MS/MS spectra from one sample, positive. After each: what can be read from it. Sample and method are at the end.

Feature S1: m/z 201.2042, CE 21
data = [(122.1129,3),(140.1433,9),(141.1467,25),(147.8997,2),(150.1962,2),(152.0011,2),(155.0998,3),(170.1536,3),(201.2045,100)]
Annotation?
The ion is C12H26NO+. The selected precursor is its M+1 isotope peak. Elutes at 19.2 min.

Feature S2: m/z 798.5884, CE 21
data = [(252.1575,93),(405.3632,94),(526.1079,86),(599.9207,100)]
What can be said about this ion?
Tentative composition C48H80NO8+. This ion alone may not settle the call. Elutes at 19.2 min.

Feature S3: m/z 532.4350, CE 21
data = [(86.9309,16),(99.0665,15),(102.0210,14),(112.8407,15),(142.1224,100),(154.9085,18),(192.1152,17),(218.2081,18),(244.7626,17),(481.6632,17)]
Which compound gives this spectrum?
Formula candidates: C33H58NO4+ (22% of fragment height). The spectrum may be mixed. Elutes at 19.2 min.

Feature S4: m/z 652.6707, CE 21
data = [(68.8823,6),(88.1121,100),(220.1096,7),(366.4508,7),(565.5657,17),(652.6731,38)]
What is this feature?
Formula candidates: C41H86N3O2+ (64% of fragment height). Elutes at 19.2 min.

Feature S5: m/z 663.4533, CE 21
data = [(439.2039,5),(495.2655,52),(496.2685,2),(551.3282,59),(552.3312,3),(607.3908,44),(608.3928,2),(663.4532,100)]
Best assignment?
[M+H]+ of C42H63O4P, probably Tris(2,4-di-tert-butylphenyl)phosphate, CC(C)(C)c1ccc(OP(=O)(Oc2ccc(C(C)(C)C)cc2C(C)(C)C)Oc2ccc(C(C)(C)C)cc2C(C)(C)C)c(C(C)(C)C)c1. Elutes at 19.3 min.
Ranked candidates for C42H63O4P [M+H]+: Tris(2,4-di-tert-butylphenyl)phosphate, CC(C)(C)c1ccc(OP(=O)(Oc2ccc(C(C)(C)C)cc2C(C)(C)C)Oc2ccc(C(C)(C)C)cc2C(C)(C)C)c(C(C)(C)C)c1, p=0.81 | something else, p=0.19
Annotated peaks: 663.4532 C42H64O4P+ precursor | 607.3908 C38H56O4P+ | 551.3282 C34H48O4P+ | 495.2655 C30H40O4P+ | 439.2039 C26H32O4P+

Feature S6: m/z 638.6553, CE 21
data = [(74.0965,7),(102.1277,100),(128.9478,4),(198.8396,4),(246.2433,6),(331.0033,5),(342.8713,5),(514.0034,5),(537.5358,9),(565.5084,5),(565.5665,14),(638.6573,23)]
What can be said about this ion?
Formula candidates: C40H84N3O2+ (63% of fragment height). Elutes at 19.2 min.

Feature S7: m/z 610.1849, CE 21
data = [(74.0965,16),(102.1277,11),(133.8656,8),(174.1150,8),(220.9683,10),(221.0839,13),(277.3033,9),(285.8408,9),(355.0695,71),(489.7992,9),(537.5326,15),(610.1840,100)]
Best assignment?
Likely siloxane background ion. A better scan would help confirm this. Elutes at 19.3 min.

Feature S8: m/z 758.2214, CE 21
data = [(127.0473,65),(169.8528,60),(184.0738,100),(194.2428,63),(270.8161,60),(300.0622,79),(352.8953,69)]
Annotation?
Likely siloxane background ion. A better scan would help confirm this. Elutes at 19.2 min.

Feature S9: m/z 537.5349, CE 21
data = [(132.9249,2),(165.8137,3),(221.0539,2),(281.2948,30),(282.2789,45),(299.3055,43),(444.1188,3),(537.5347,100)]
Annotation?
Likely N-[2-(hexadecanoylamino)ethyl]hexadecanamide, CCCCCCCCCCCCCCCC(=O)NCCNC(=O)CCCCCCCCCCCCCCC or a close isomer (C34H68N2O2, [M+H]+). Likely class: Fatty Acyls. Elutes at 19.3 min.
Ranked candidates for C34H68N2O2 [M+H]+: N-[2-(hexadecanoylamino)ethyl]hexadecanamide, CCCCCCCCCCCCCCCC(=O)NCCNC(=O)CCCCCCCCCCCCCCC, p=0.72 | 2-hexyl-N-[2-(2-hexyldecanoylamino)ethyl]decanamide, CCCCCCCCC(CCCCCC)C(=O)NCCNC(=O)C(CCCCCC)CCCCCCCC, p=0.04 | something else, p=0.24
Annotated peaks: 537.5347 C34H69N2O2+ precursor | 299.3055 C18H39N2O+ | 282.2789 C18H36NO+ | 281.2948 C18H37N2+

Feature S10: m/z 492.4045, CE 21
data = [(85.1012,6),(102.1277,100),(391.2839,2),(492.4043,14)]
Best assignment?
Tentatively CCCCCCNC(=O)CCC(C)C1CCC2C3C(O)CC4CC(O)CCC4(C)C3CC(O)C12C (C30H53NO4, [M+H]+). Elutes at 19.2 min.
Ranked candidates for C30H53NO4 [M+H]+: CCCCCCNC(=O)CCC(C)C1CCC2C3C(O)CC4CC(O)CCC4(C)C3CC(O)C12C, p=0.51 | CCCCCCNC(=O)CCC(C)C1CCC2C3C(O)C(O)C4CC(O)CCC4(C)C3CCC12C (in silico), p=0.04 | something else, p=0.45
Annotated peaks: 492.4043 C30H54NO4+ precursor | 102.1277 C6H16N+ | 85.1012 C6H13+

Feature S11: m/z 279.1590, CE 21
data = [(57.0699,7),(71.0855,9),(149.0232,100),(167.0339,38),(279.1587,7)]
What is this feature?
Tentatively MEHP, CCCCC(CC)COC(=O)c1ccccc1C(=O)O (C16H22O4, [M+H]+). Elutes at 19.2 min.
Ranked candidates for C16H22O4 [M+H]+: MEHP, CCCCC(CC)COC(=O)c1ccccc1C(=O)O, p=0.67 | Octyl hydrogen phthalate, CCCCCCCCOC(=O)c1ccccc1C(=O)O, p=0.04 | something else, p=0.29
Annotated peaks: 279.1587 C16H23O4+ precursor | 167.0339 C8H7O4+ | 149.0232 C8H5O3+ | 71.0855 C5H11+ | 57.0699 C4H9+

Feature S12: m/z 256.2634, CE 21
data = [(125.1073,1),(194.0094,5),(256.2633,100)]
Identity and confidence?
The ion is C16H34NO+. Possibly formed in the source. The spectrum may be mixed. Elutes at 19.2 min.

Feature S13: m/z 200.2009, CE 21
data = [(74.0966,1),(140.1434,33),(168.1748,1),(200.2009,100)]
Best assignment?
C12H26NO+; most likely C12H25NO as [M+H]+. No structure assigned. Elutes at 19.2 min.
Annotated peaks: 200.2009 C12H26NO+ precursor | 140.1434 C9H18N+

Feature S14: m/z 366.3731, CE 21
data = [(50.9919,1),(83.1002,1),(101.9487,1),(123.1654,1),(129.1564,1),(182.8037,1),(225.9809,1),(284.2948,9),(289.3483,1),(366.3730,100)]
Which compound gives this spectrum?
Tentative composition C24H48NO+. Elutes at 19.2 min.
Ranked candidates for C24H47NO [M+H]+: N-cyclohexyloctadecanamide, CCCCCCCCCCCCCCCCCC(=O)NC1CCCCC1, p=0.13 | something else, p=0.87
Annotated peaks: 366.3730 C24H48NO+ precursor | 284.2948 C18H38NO+

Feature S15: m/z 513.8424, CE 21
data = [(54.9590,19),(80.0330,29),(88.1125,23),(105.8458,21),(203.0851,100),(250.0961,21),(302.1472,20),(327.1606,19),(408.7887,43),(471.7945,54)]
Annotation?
Likely inorganic or metal-containing ion. A better scan would help confirm this. Elutes at 19.2 min.

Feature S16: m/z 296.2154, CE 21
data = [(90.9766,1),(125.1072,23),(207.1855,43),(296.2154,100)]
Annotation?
Formula candidates: C16H30N3S+ (86% of fragment height). If right, neutral C16H29N3S, [M+H]+. Assuming C16H30N3S+: assigned ions: 207.1855 C13H23N2+, 125.1072 C7H13N2+. Elutes at 19.3 min.

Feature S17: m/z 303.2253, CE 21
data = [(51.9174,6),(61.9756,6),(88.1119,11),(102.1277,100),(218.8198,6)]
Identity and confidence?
Not annotated. Elutes at 19.2 min.

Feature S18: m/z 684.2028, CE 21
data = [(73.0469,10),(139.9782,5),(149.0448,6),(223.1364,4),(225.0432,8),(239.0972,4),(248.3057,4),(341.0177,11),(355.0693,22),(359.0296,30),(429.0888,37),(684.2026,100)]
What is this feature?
Likely siloxane background ion. Elutes at 19.2 min.

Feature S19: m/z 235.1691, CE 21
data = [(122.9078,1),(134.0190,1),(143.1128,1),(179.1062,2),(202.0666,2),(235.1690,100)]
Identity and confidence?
Tentative composition C15H23O2+. Elutes at 19.2 min.

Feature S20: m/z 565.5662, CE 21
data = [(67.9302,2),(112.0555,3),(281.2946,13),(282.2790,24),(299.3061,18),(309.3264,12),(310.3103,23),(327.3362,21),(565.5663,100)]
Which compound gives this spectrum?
Likely N-[2-(hexadecanoylamino)ethyl]octadecanamide, CCCCCCCCCCCCCCCCCC(=O)NCCNC(=O)CCCCCCCCCCCCCCC or a close isomer (C36H72N2O2, [M+H]+). Elutes at 19.3 min.
Ranked candidates for C36H72N2O2 [M+H]+: N-[2-(hexadecanoylamino)ethyl]octadecanamide, CCCCCCCCCCCCCCCCCC(=O)NCCNC(=O)CCCCCCCCCCCCCCC, p=0.73 | something else, p=0.27
Annotated peaks: 565.5663 C36H73N2O2+ precursor | 327.3362 C20H43N2O+ | 310.3103 C20H40NO+ | 309.3264 C20H41N2+ | 299.3061 C18H39N2O+ | 282.2790 C18H36NO+ | 281.2946 C18H37N2+

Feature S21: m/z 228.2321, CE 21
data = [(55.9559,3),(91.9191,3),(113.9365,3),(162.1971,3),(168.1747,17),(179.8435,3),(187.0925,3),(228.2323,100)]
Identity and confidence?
Tentative composition C14H30NO+. Elutes at 19.3 min.

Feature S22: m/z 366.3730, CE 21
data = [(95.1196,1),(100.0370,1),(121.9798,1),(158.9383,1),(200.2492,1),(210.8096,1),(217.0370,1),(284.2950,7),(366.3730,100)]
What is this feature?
Tentative composition C24H48NO+. Elutes at 19.3 min.
Ranked candidates for C24H47NO [M+H]+: N-cyclohexyloctadecanamide, CCCCCCCCCCCCCCCCCC(=O)NC1CCCCC1, p=0.12 | something else, p=0.88
Annotated peaks: 366.3730 C24H48NO+ precursor | 284.2950 C18H38NO+

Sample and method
Organism: Homo sapiens; human cytomegalovirus
Acquired on: Thermo Orbitrap Exploris 240
This injection: strain: primary human foreskin fibroblasts (HFF); treatment: HCMV infection with phosphonoacetic acid; time: 72 hours post infection; dose: 100 ug/mL; method: positive mode, reversed phase C18; material: cultured primary fibroblast cells
Data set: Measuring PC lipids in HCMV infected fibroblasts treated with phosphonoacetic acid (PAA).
